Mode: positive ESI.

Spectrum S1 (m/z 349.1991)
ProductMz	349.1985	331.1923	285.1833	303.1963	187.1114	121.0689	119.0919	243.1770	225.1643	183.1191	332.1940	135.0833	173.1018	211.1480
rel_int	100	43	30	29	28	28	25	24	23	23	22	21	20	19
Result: Precursor loses H2O to 331.1923, CH2O2 to 303.1963. RT = 235 s

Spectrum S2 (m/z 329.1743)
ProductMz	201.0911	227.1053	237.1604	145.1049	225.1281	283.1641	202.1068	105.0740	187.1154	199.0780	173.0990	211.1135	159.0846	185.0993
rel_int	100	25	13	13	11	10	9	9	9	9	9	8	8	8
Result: C20H25O4+; most likely C20H24O4 as [M+H]+. No structure assigned. RT = 240 s.
Assigned peaks: m/z 201.0911 C13H13O2+; m/z 211.1135 C15H15O+; m/z 225.1281 C16H17O+

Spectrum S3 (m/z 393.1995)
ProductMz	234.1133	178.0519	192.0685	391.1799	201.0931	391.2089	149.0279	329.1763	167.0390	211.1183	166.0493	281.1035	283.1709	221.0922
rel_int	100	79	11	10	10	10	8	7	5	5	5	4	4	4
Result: Ion formula probably C20H29N2O6+. RT = 240 s.
Assigned peaks: m/z 178.0519 C9H8NO3+; m/z 192.0685 C13H8N2+•; m/z 201.0931 C13H13O2+; m/z 211.1183 C8H19O6+; m/z 234.1133 C13H16NO3+; m/z 281.1035 C14H17O6+; m/z 283.1709 C19H23O2+

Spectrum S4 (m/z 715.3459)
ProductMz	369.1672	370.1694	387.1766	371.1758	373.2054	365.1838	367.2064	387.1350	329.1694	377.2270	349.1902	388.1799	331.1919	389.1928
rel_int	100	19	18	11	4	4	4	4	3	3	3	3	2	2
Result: Ion formula probably C40H52NaO10+. RT = 240 s.
Assigned peaks: m/z 365.1838 C16H29O9+; m/z 373.2054 C22H29O5+; m/z 387.1766 C29H23O+

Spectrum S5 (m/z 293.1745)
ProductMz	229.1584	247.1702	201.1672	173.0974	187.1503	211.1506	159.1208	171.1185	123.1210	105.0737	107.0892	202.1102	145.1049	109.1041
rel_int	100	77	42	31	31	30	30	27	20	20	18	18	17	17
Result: Composition C17H25O4+; not identified further. A better scan would help confirm this. RT = 243 s

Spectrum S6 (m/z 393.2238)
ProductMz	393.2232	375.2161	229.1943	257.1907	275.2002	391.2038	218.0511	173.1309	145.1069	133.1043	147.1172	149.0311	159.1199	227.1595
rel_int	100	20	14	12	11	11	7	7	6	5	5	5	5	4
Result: Tentative formulas, best first: C20H34NaO6+ (55% of fragment height). Precursor loses H2O to 375.2161. Low-mass fragments fit 147.1172 C11H15+. RT = 245 s

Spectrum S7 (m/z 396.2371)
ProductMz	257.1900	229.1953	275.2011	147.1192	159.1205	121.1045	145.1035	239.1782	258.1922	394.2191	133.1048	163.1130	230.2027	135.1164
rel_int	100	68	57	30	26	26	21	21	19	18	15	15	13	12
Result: Ion formula probably C21H34NO6+. A better scan would help confirm this. RT = 246 s.
Assigned peaks: m/z 163.1130 C11H15O+; m/z 229.1953 C17H25+; m/z 230.2027 C17H26+•; m/z 257.1900 C18H25O+; m/z 275.2011 C18H27O2+

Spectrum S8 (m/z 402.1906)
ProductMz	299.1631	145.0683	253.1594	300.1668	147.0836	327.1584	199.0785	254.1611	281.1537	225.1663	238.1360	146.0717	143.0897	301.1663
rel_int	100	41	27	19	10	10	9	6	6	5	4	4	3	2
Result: Ion formula probably C22H28NO6+. A better scan would help confirm this. RT = 247 s

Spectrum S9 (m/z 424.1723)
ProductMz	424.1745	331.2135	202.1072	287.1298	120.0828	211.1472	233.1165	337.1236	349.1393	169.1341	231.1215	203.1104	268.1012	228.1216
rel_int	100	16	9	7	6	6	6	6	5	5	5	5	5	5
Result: Ion formula probably C22H27NNaO6+. This ion alone may not settle the call. RT = 248 s

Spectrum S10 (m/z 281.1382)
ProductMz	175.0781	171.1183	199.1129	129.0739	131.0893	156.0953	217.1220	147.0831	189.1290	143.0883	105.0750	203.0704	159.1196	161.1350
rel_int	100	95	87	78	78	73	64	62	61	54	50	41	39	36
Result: Composition C15H21O5+; not identified further. A better scan would help confirm this. Much of the strong signal is not assigned to this ion. RT = 252 s

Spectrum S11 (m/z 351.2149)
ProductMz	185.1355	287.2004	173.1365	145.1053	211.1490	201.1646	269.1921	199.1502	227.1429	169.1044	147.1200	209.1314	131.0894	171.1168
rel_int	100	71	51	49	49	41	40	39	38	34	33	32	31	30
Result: Composition C20H31O5+; not identified further. A better scan would help confirm this. Much of the strong signal is not assigned to this ion. RT = 254 s

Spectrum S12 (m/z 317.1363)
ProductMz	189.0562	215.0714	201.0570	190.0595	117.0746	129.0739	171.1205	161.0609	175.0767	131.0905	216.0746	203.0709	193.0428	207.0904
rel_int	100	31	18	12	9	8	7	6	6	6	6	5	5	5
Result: C18H21O5+; most likely C18H20O5 as [M+H]+. No structure assigned. RT = 257 s.
Ranked candidates for C18H20O5 [M+H]+: CC1(C(=O)O)CCCC2(C)c3ccc(C(=O)O)cc3C(=O)CC12 (in silico) 15%; not listed 85%
Assigned peaks: m/z 161.0609 C10H9O2+; m/z 175.0767 C11H11O2+; m/z 189.0562 C11H9O3+; m/z 201.0570 C12H9O3+; m/z 203.0709 C12H11O3+; m/z 215.0714 C13H11O3+

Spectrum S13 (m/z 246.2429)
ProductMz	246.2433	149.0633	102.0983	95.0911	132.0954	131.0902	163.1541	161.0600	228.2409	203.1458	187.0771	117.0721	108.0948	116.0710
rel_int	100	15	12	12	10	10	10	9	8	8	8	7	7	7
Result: Ion formula probably C14H32NO2+. A better scan would help confirm this. RT = 257 s

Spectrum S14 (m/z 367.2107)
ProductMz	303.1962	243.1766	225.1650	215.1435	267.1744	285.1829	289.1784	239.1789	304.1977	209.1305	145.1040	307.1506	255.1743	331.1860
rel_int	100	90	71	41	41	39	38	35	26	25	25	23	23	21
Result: Composition C20H31O6+; not identified further. A better scan would help confirm this. RT = 259 s

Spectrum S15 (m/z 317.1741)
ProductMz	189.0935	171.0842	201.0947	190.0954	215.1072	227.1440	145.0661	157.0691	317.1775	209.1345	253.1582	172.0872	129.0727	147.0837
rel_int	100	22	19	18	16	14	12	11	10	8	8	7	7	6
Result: Composition C19H25O4+; not identified further. A better scan would help confirm this. Much of the strong signal is not assigned to this ion. RT = 263 s

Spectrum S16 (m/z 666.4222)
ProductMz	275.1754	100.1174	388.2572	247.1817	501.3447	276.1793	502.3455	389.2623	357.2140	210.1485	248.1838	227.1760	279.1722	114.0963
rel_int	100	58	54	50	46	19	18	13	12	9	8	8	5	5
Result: C37H56N5O6+; most likely C37H55N5O6 as [M+H]+. No structure assigned. RT = 269 s.
Assigned peaks: m/z 227.1760 C12H23N2O2+; m/z 247.1817 C15H23N2O+; m/z 279.1722 C15H23N2O3+; m/z 357.2140 C16H29N4O5+; m/z 388.2572 C17H34N5O5+; m/z 501.3447 C28H45N4O4+

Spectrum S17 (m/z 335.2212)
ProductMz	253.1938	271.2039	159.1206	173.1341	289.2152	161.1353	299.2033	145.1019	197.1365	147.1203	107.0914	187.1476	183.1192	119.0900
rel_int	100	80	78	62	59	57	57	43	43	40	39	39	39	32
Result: Ion formula probably C20H31O4+. A better scan would help confirm this. Much of the strong signal is not assigned to this ion. RT = 270 s

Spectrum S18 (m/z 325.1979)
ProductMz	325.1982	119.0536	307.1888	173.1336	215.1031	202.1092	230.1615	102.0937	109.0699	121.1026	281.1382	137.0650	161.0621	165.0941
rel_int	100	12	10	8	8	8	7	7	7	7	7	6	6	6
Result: Ion formula probably C16H30NaO5+. RT = 271 s

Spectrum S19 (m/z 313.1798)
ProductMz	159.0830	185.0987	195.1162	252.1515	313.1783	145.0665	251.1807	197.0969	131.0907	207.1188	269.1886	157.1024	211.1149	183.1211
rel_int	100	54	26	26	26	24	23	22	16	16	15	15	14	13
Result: Ion formula probably C20H25O3+. A better scan would help confirm this. Much of the strong signal is not assigned to this ion. RT = 274 s

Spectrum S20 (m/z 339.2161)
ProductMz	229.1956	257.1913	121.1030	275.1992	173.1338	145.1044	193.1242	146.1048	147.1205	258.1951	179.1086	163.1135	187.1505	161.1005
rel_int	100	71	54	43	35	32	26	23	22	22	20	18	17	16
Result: Composition C19H31O5+; not identified further. A better scan would help confirm this. RT = 275 s

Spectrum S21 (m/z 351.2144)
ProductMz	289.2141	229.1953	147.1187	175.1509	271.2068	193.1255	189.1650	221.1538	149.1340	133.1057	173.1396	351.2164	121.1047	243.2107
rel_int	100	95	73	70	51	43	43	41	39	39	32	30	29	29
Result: Precursor loses C6H10O5 to 189.1650. Low-mass fragments fit 173.1396 C7H17N4O+, 149.1340 C11H17+, 147.1187 C11H15+. RT = 280 s

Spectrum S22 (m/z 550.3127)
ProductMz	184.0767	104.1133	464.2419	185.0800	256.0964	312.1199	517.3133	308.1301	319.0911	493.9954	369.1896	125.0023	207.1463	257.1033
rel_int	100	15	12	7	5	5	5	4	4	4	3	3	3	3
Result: Tentatively the lipid PS 20:0 (C26H50NO10P, [M+H-H2O]+). RT = 290 s.
Assigned peaks: m/z 184.0767 C12H10NO+; m/z 464.2419 C21H39NO8P+

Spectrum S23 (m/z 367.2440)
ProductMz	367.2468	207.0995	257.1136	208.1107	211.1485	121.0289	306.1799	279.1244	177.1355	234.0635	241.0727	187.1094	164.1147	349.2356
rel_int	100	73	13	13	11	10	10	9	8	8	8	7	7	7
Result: No annotation. RT = 292 s

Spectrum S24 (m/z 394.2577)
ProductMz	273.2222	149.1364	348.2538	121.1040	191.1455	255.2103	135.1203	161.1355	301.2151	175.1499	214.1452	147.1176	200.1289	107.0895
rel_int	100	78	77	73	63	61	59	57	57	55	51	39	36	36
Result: Precursor loses CH2O2 to 348.2538. Low-mass fragments fit 147.1176 C11H15+. RT = 294 s

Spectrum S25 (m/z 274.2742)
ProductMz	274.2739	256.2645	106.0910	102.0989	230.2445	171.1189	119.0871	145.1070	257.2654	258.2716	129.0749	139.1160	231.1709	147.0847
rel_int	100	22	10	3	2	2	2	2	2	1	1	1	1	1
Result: C16H36NO2+; most likely C16H35NO2 as [M+H]+. No structure assigned. RT = 295 s.
Assigned peaks: m/z 256.2645 C16H34NO+; m/z 274.2739 C16H36NO2+ (precursor)

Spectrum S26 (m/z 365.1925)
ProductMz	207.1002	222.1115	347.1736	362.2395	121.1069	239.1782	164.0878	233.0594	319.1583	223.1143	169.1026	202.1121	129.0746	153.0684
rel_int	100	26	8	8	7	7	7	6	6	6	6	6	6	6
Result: Ion formula probably C18H30NaO6+. RT = 295 s.
Assigned peaks: m/z 169.1026 C13H13+; m/z 207.1002 C10H16NaO3+

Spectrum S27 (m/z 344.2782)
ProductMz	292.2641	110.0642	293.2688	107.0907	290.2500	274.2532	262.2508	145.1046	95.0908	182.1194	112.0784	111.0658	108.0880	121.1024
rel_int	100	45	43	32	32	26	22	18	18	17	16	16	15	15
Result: Composition C19H38NO4+; not identified further. RT = 297 s

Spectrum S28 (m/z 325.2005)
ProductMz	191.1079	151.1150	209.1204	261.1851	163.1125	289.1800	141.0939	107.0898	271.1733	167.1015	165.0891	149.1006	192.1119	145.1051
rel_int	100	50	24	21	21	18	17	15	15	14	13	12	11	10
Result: Ion formula probably C18H29O5+. This spectrum alone may not be enough to confirm it. RT = 300 s

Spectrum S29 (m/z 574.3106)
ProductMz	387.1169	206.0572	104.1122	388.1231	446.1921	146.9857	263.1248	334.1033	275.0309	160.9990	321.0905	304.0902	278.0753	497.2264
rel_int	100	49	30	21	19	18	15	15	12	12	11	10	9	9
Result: Ion formula probably C26H50NNaO9P+. RT = 302 s

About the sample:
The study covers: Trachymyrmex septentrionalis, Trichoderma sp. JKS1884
Acquired on: maXis
Study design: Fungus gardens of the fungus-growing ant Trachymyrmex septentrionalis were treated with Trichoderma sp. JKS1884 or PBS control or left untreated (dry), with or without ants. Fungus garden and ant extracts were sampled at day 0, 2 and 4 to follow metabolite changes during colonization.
Run details: material: fungus garden; treatment: PBS control; extract: dichloromethane:methanol 2:1; time: day 0
Study: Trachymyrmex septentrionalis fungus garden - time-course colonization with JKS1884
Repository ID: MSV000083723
